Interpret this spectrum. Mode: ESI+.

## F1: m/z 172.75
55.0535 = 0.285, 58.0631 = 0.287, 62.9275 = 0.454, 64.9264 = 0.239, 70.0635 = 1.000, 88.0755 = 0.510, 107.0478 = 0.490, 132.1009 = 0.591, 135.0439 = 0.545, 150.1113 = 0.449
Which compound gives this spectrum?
Not annotated. RT 28.8 min.

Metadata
Study organism: Water
Study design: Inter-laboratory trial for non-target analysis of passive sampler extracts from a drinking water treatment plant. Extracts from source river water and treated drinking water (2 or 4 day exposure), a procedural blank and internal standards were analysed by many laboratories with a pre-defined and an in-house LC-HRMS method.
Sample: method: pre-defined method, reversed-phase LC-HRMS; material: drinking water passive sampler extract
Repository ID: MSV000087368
